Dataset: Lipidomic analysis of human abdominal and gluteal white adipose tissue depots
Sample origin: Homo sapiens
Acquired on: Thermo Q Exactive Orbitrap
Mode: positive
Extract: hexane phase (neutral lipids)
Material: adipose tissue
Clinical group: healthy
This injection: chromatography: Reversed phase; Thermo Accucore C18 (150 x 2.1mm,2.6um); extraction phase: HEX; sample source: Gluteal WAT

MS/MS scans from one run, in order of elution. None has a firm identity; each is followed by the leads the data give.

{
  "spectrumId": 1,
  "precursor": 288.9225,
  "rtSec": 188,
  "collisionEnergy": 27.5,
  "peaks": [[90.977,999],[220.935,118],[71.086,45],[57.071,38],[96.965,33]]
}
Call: Reads as inorganic or metal-containing ion.

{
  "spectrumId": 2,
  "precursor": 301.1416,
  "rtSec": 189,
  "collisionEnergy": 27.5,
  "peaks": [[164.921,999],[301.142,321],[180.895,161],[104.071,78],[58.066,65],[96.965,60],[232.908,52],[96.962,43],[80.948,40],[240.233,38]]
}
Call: Ion formula C16H22NaO4+; adduct and structure open. This ion alone may not settle the call. Much of the strong signal is not assigned to this ion.

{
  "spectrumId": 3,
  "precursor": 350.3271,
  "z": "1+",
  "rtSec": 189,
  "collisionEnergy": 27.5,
  "peaks": [[89.060,999],[151.097,790,"C6H15O4+ (C13H29N lost)"],[57.071,442,"C4H9+"],[71.086,406,"C5H11+"],[85.102,405,"C6H13+"],[65.932,370],[90.977,221],[96.964,214],[133.086,208],[65.930,190]]
}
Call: Ion C19H44NO4+, likely [M+NH4]+ of C19H40O4; structure open. Likely class: Organooxygen compounds.
Chance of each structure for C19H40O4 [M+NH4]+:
  49% 2-[2-(2-tridecoxyethoxy)ethoxy]ethanol, CCCCCCCCCCCCCOCCOCCOCCO
  5% 2-[2-(2-tridecan-2-yloxyethoxy)ethoxy]ethanol, CCCCCCCCCCCC(C)OCCOCCOCCO
  46% none of these

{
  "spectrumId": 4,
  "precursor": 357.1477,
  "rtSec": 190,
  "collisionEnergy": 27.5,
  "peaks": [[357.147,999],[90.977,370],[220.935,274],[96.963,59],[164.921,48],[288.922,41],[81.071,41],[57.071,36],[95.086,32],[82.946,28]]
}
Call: By mass alone: 95.086 C7H11+, 81.071 C6H9+.

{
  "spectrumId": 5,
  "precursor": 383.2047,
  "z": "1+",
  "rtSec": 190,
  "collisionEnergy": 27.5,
  "peaks": [[383.205,999,"C18H32NaO7+ precursor"],[327.142,168,"C14H24NaO7+ (C4H8 lost)"],[267.121,71,"C12H20NaO5+ (C6H12O2 lost)"],[281.136,40,"C13H22NaO5+ (C5H10O2 lost)"],[164.921,16],[207.063,10,"C9H12NaO4+ (C9H20O3 lost)"],[253.069,7,"C10H14NaO6+ (C8H18O lost)"],[225.074,7,"C9H14NaO5+ (C9H18O2 lost)"],[96.964,6],[271.079,6]]
}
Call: [M+Na]+ of C18H32O7, probably Tributyl citrate, CCCCOC(=O)CC(O)(CC(=O)OCCCC)C(=O)OCCCC. Likely class: Carboxylic acids and derivatives.
Chance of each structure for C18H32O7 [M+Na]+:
  89% Tributyl citrate, CCCCOC(=O)CC(O)(CC(=O)OCCCC)C(=O)OCCCC
  6% tris(2-methylpropyl) 2-hydroxypropane-1,2,3-tricarboxylate, CC(C)COC(=O)CC(O)(CC(=O)OCC(C)C)C(=O)OCC(C)C
  5% none of these

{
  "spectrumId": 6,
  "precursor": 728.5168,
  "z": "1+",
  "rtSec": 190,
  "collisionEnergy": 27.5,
  "peaks": [[135.117,999],[133.086,724,"C6H13O3+"],[89.060,672,"C4H9O2+"],[121.102,227],[107.086,227,"C8H11+"],[191.180,209,"C14H23+"],[177.112,170,"C8H17O4+"],[83.086,152,"C6H11+"],[149.133,139],[149.118,137]]
}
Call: Tentative composition C36H74NO13+. The call may need more than this one scan.
Chance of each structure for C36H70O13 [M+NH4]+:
  12% CCCCCCCCCC(=O)OCCOCCOCCOCCOCCOCCOCCOCCOCCOCCOC(=O)CCCCC
  8% CCCCC(CC)C(=O)OCCOCCOCCOCCOCCOCCOCCOCCOCCOCCOC(=O)C(CC)CCCC
  4% CCCCCCCC(=O)OCCOCCOCCOCCOCCOCCOCCOCCOCCOCCOC(=O)C(CC)CCCC
  76% none of these

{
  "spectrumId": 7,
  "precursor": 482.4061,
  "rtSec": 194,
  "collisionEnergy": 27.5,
  "peaks": [[89.060,999],[133.086,777],[131.071,280,"C6H11O3+"],[177.112,272],[87.045,260,"C4H7O2+"],[57.071,200,"C4H9+"],[175.097,180,"C8H15O4+"],[149.118,157],[71.086,157,"C5H11+"],[283.176,124,"C12H27O7+ (C13H29N lost)"]]
}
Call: Ion C25H56NO7+, likely [M+NH4]+ of C25H52O7; structure open. Likely class: Organooxygen compounds.
Chance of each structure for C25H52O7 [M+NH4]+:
  14% CCCCCCCCCCCCCOCCOCCOCCOCCOCCOCCO
  8% CCCCCCCCCCCC(C)OCCOCCOCCOCCOCCOCCO (in silico)
  78% none of these

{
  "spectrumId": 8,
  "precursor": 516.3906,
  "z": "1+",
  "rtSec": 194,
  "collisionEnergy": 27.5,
  "peaks": [[87.045,999,"C4H7O2+"],[355.285,750],[71.086,548,"C5H11+"],[57.071,547,"C4H9+"],[131.071,542,"C6H11O3+"],[127.112,416,"C8H15O+"],[327.253,363,"C19H35O4+ (C9H19NO3 lost)"],[85.102,328,"C6H13+"],[135.081,281,"C9H11O+"],[179.107,249,"C11H15O2+"]]
}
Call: Tentative composition C28H54NO7+. The call may need more than this one scan.
Chance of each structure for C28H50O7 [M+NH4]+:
  12% CCOCCOCCOCCOCCOCCOCCOc1ccc(C(C)(C)CC(C)(C)C)cc1 (in silico)
  88% none of these

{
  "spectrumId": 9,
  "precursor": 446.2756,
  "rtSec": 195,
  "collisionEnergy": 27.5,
  "peaks": [[129.055,999,"C6H9O3+"],[229.144,866,"C12H21O4+"],[66.042,782],[201.113,687,"C10H17O4+"],[147.065,663,"C6H11O4+"],[83.086,610,"C6H11+"],[211.133,573,"C12H19O3+"],[111.045,398,"C6H7O2+"],[96.964,394],[164.921,310]]
}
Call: Ion C22H40NO8+, likely [M+NH4]+ of C22H36O8; structure open.
Chance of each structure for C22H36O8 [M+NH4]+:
  10% O=C1CCCCC(=O)OCCCCOC(=O)CCCCC(=O)OCCCCCCO1 (in silico)
  6% CC1(C)COC(=O)CCCCC(=O)OCC(C)(C)COC(=O)CCCCC(=O)OC1
  84% none of these

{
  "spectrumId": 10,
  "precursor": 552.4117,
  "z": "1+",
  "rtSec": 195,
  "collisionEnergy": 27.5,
  "peaks": [[135.117,999],[133.086,580,"C6H13O3+"],[89.060,551,"C4H9O2+"],[121.102,250],[191.180,226,"C14H23+"],[107.086,190,"C8H11+"],[239.149,171,"C10H23O6+"],[195.123,165,"C8H19O5+"],[83.086,150,"C6H11+"],[95.086,149,"C7H11+"]]
}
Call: Tentative composition C28H58NO9+.

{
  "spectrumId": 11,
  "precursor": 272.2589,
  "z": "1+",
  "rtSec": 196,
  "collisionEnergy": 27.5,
  "peaks": [[272.259,999,"C16H34NO2+ precursor"],[104.071,171,"C4H10NO2+ (C12H24 lost)"],[58.066,62,"C3H8N+"],[96.963,33],[57.071,32,"C4H9+"],[71.086,28,"C5H11+"],[85.102,18,"C6H13+ (C10H21NO2 lost)"],[95.086,11,"C7H11+ (C9H23NO2 lost)"],[212.165,10],[237.185,9]]
}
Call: [M+H]+ of C16H33NO2; a weak lead is 2-(Dodecyldimethylammonio)acetate, CCCCCCCCCCCC[N+](C)(C)CC(=O)[O-] or something close to it. Likely class: Carboxylic acids and derivatives.
Chance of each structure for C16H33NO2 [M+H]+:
  69% 2-(Dodecyldimethylammonio)acetate, CCCCCCCCCCCC[N+](C)(C)CC(=O)[O-]
  31% none of these

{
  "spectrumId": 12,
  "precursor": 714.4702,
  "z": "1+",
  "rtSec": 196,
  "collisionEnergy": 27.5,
  "peaks": [[307.129,999,"C15H19N2O5+"],[159.077,432,"C6H11N2O3+"],[473.193,346,"C24H29N2O8+"],[325.140,149,"C15H21N2O6+"],[455.182,124],[363.192,104,"C19H27N2O5+"],[141.066,64,"C6H9N2O2+"]]
}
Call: [M+NH4]+ of C40H60N2O8, probably Antioxidant 697, CC(C)(C)c1cc(CCC(=O)OCCNC(=O)C(=O)NCCOC(=O)CCc2cc(C(C)(C)C)c(O)c(C(C)(C)C)c2)cc(C(C)(C)C)c1O. Likely class: Carboxylic acids and derivatives.
Chance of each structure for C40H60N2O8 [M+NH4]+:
  84% Antioxidant 697, CC(C)(C)c1cc(CCC(=O)OCCNC(=O)C(=O)NCCOC(=O)CCc2cc(C(C)(C)C)c(O)c(C(C)(C)C)c2)cc(C(C)(C)C)c1O
  16% none of these

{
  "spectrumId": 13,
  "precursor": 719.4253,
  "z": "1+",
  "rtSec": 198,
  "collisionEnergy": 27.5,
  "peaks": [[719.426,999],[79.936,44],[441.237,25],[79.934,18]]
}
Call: Tentative composition C40H60N2NaO8+. This ion alone may not settle the call.

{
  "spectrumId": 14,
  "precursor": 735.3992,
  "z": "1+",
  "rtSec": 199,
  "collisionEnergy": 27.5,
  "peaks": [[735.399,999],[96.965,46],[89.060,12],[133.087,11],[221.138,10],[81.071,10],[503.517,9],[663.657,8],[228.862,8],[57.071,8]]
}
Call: Tentative composition C40H60KN2O8+. This ion alone may not settle the call.

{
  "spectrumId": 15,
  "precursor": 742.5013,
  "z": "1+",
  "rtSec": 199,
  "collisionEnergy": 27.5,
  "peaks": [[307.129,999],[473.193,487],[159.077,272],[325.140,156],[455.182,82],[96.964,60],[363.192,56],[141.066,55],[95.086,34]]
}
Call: By mass alone: 159.077 C6H11N2O3+, 141.066 C6H9N2O2+. Tentative formulas, best first: C42H68N3O8+, score 0.30.

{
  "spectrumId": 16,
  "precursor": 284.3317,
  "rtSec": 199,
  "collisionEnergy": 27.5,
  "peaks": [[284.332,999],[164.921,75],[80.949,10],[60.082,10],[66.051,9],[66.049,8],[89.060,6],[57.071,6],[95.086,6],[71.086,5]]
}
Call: Tentative composition C19H42N+. The call may need more than this one scan.

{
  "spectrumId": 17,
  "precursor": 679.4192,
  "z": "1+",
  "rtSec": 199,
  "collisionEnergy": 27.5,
  "peaks": [[679.419,999,"C39H60NaO8+ precursor"],[96.964,10],[401.230,6,"C22H34NaO5+"],[133.086,5],[89.060,5]]
}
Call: Ion formula C39H60NaO8+; adduct and structure open. This ion alone may not settle the call.

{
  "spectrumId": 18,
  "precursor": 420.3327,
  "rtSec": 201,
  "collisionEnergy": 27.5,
  "peaks": [[135.117,999],[195.123,612,"C8H19O5+"],[171.138,323,"C10H19O2+"],[89.060,320],[95.086,298,"C7H11+"],[191.180,287,"C14H23+"],[133.086,231],[164.921,200],[121.102,190],[109.102,188,"C8H13+"]]
}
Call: Ion C22H46NO6+, likely [M+NH4]+ of C22H42O6; structure open. This scan alone may not settle the call.

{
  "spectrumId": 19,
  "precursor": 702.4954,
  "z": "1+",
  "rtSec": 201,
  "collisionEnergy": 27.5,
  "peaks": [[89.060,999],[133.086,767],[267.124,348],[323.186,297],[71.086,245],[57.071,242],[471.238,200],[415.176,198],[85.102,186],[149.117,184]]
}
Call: By mass alone: 133.086 C6H13O3+, 89.060 C4H9O2+, 85.102 C6H13+, 71.086 C5H11+, 57.071 C4H9+. Often a marker: 133.086 (polyethylene glycol unit), 89.060 (polyethylene glycol unit); isomers are possible.

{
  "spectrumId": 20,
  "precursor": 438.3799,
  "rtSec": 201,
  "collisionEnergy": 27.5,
  "peaks": [[133.086,999],[89.060,964],[239.149,319,"C10H23O6+ (C13H29N lost)"],[131.071,199,"C6H11O3+"],[121.086,171],[71.086,165,"C5H11+"],[149.118,143],[57.071,142,"C4H9+"],[96.964,139],[87.045,138,"C4H7O2+"]]
}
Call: Ion C23H52NO6+, likely [M+NH4]+ of C23H48O6; structure open. This scan alone may not settle the call.
Chance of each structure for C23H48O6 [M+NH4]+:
  28% 2-[2-[2-[2-(2-tridecoxyethoxy)ethoxy]ethoxy]ethoxy]ethanol, CCCCCCCCCCCCCOCCOCCOCCOCCOCCO
  7% CCCCCCCCCCCC(C)OCCOCCOCCOCCOCCO (in silico)
  65% none of these

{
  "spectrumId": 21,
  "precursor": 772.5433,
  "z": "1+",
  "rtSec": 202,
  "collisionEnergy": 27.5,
  "peaks": [[135.117,999],[89.060,657,"C4H9O2+"],[133.086,629,"C6H13O3+"],[107.086,210,"C8H11+"],[121.102,207],[191.180,157,"C14H23+"],[177.113,155,"C8H17O4+"],[83.086,142,"C6H11+"],[149.133,117],[95.086,111,"C7H11+"]]
}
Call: Tentative composition C38H78NO14+. The call may need more than this one scan.

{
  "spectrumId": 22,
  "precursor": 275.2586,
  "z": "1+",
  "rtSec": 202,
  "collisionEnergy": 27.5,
  "peaks": [[89.060,999],[71.086,741,"C5H11+"],[57.071,696,"C4H9+"],[107.071,659,"C4H11O3+ (C12H24 lost)"],[85.102,428,"C6H13+ (C10H22O3 lost)"],[96.965,188],[69.071,148,"C5H9+"],[167.128,137],[149.118,131],[87.081,128,"C5H11O+ (C11H24O2 lost)"]]
}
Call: Likely 2-(2-dodecoxyethoxy)ethanol, CCCCCCCCCCCCOCCOCCO or a close isomer (C16H34O3, [M+H]+). Likely class: Organooxygen compounds.
Chance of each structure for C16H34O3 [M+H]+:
  74% 2-(2-dodecoxyethoxy)ethanol, CCCCCCCCCCCCOCCOCCO
  26% none of these

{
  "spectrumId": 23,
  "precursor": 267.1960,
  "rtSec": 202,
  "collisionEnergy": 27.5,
  "peaks": [[107.050,999,"C7H7O+ (C9H20O2 lost)"],[98.985,604],[249.186,273,"C16H25O2+ (H2O lost)"],[71.050,210,"C4H7O+ (C12H20O2 lost)"],[83.050,187,"C5H7O+ (C11H20O2 lost)"],[159.042,169],[95.086,167,"C7H11+ (C9H16O3 lost)"],[267.196,129,"C16H27O3+ precursor"],[81.071,122,"C6H9+ (C10H18O3 lost)"],[109.102,104,"C8H13+ (C8H14O3 lost)"]]
}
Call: Ion C16H27O3+, likely [M+H]+ of C16H26O3; structure open. The spectrum may be mixed.

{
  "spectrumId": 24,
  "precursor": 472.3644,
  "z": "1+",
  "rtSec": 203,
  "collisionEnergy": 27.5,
  "peaks": [[71.086,999,"C5H11+"],[87.045,971,"C4H7O2+"],[85.102,628,"C6H13+"],[57.071,490,"C4H9+"],[197.118,477,"C11H17O3+"],[135.081,473,"C9H11O+"],[89.060,358],[275.237,326],[109.065,198,"C7H9O+"],[177.091,160,"C11H13O2+"]]
}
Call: Tentative composition C26H50NO6+. The call may need more than this one scan.

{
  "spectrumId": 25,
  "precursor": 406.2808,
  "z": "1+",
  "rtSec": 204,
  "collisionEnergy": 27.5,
  "peaks": [[185.081,999,"C9H13O4+"],[129.019,520,"C5H5O4+"],[245.139,160,"C12H21O5+ (C8H19NO2 lost)"],[212.119,144],[96.966,111],[80.948,99],[96.962,82],[157.013,48,"C6H5O5+"],[164.921,46],[283.265,44,"C18H35O2+ (C2H5NO5 lost)"]]
}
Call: Ion C20H40NO7+, likely [M+NH4]+ of C20H36O7; structure open. This scan alone may not settle the call.
Chance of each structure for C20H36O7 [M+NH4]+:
  16% CCCCCCOC(=O)C(O)(CC(=O)OCCCC)CC(=O)OCCCC
  9% CCCCCCOC(=O)CC(O)(CC(=O)OCCCC)C(=O)OCCCC (in silico)
  75% none of these

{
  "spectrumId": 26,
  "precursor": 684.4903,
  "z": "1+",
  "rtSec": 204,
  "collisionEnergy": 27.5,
  "peaks": [[135.117,999],[89.060,645,"C4H9O2+"],[133.086,619,"C6H13O3+"],[121.102,219],[191.180,203,"C14H23+"],[107.086,197,"C8H11+"],[177.113,166,"C8H17O4+"],[83.086,136,"C6H11+"],[149.133,134],[69.071,111,"C5H9+"]]
}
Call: Ion C34H70NO12+, likely [M+NH4]+ of C34H66O12; structure open.
Chance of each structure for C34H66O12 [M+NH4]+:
  35% CC(C)CC(C)(C#CC(C)(CC(C)C)OCCOCCOCCOCCOCCO)OCCOCCOCCOCCOCCO
  65% none of these

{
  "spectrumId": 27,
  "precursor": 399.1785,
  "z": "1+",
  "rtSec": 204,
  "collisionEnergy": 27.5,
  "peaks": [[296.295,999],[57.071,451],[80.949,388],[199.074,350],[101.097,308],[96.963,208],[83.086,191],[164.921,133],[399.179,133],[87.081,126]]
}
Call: Ion formula C18H32KO7+; adduct and structure open. This ion alone may not settle the call.

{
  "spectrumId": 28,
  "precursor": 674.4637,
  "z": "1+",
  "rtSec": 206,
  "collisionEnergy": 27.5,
  "peaks": [[267.123,999,"C14H19O5+"],[323.186,959,"C18H27O5+"],[415.176,454],[527.302,314],[471.239,291],[433.186,131,"C23H29O8+"],[219.175,78,"C15H23O+ (piece *Cc1cc(C(C)(C)C)c(O)c(C(C)(C)C)c1)"],[379.249,51,"C22H35O5+"],[163.112,50,"C11H15O+"],[149.060,45,"C9H9O2+"]]
}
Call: [M+NH4]+ of C39H60O8, probably CC(C)(C)c1cc(CCC(=O)OCC(CO)(CO)COC(=O)CCc2cc(C(C)(C)C)c(O)c(C(C)(C)C)c2)cc(C(C)(C)C)c1O. Likely class: Benzene and substituted derivatives.
Chance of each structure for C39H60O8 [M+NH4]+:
  77% CC(C)(C)c1cc(CCC(=O)OCC(CO)(CO)COC(=O)CCc2cc(C(C)(C)C)c(O)c(C(C)(C)C)c2)cc(C(C)(C)C)c1O
  23% none of these

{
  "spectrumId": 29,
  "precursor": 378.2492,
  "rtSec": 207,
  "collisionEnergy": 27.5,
  "peaks": [[185.081,999,"C9H13O4+ (C9H23NO3 lost)"],[129.019,771,"C5H5O4+"],[131.071,239,"C6H11O3+"],[66.099,131],[245.139,123,"C12H21O5+ (piece *C(O)(CC(=O)OCCCC)C(=O)OCCCC)"],[89.060,96,"C4H9O2+"],[103.039,80,"C4H7O3+"],[157.014,74,"C6H5O5+"],[57.071,71,"C4H9+ (piece *CCCC)"],[164.921,58]]
}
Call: [M+NH4]+ of C18H32O7, probably Tributyl citrate, CCCCOC(=O)CC(O)(CC(=O)OCCCC)C(=O)OCCCC. Likely class: Carboxylic acids and derivatives.
Chance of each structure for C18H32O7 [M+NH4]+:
  70% Tributyl citrate, CCCCOC(=O)CC(O)(CC(=O)OCCCC)C(=O)OCCCC
  5% tris(2-methylpropyl) 2-hydroxypropane-1,2,3-tricarboxylate, CC(C)COC(=O)CC(O)(CC(=O)OCC(C)C)C(=O)OCC(C)C
  3% dibutyl 2-(1-butylperoxyethenyl)-2-hydroxybutanedioate, C=C(OOCCCC)C(O)(CC(=O)OCCCC)C(=O)OCCCC
  22% none of these

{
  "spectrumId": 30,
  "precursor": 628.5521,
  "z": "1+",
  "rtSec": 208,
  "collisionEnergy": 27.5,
  "peaks": [[313.274,999,"C19H37O3+"],[89.060,387],[133.086,323],[95.086,300,"C7H11+"],[109.102,260,"C8H13+"],[81.071,234,"C6H9+"],[57.071,230,"C4H9+"],[71.086,227,"C5H11+"],[575.504,197,"C37H67O4+ (2 H2O + NH3 lost)"],[83.086,190,"C6H11+"]]
}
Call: Tentative composition C37H74NO6+.

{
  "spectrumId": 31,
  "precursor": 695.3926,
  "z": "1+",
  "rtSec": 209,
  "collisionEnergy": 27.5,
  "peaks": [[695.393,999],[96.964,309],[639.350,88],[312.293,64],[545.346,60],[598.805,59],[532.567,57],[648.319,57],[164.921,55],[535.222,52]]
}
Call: Ion formula C39H60KO8+; adduct and structure open. This ion alone may not settle the call.

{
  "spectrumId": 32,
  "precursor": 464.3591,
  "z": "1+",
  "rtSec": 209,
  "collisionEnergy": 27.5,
  "peaks": [[135.117,999],[133.086,452],[89.060,416],[239.149,349,"C10H23O6+"],[191.180,245,"C14H23+"],[195.123,227,"C8H19O5+"],[107.086,221,"C8H11+"],[121.102,212],[95.086,197,"C7H11+"],[171.138,179,"C10H19O2+"]]
}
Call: Tentative composition C24H50NO7+. The call may need more than this one scan.
Chance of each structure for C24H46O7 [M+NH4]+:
  48% Tetraethylene glycol di(2-ethylhexanoate), CCCCC(CC)C(=O)OCCOCCOCCOCCOC(=O)C(CC)CCCC
  3% 2-[2-[2-(2-octanoyloxyethoxy)ethoxy]ethoxy]ethyl octanoate, CCCCCCCC(=O)OCCOCCOCCOCCOC(=O)CCCCCCC
  49% none of these

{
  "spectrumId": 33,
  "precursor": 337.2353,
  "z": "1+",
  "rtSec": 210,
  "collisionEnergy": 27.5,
  "peaks": [[337.235,999,"C18H34NaO4+ precursor"],[80.949,115],[81.070,37,"C6H9+"],[175.112,35,"C12H15O+ (C6H19NaO3 lost)"],[67.055,27,"C5H7+"],[109.102,25,"C8H13+"],[95.086,25,"C7H11+"],[96.966,20],[57.071,17,"C4H9+"],[69.071,17,"C5H9+"]]
}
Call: Ion formula C18H34NaO4+; adduct and structure open. Likely class: Fatty Acyls. This ion alone may not settle the call.

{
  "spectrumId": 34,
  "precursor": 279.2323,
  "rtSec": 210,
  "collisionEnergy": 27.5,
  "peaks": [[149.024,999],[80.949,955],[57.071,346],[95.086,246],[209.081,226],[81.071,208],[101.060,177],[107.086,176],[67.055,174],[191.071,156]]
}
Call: Ion formula C18H31O2+; adduct and structure open. The spectrum may be mixed.
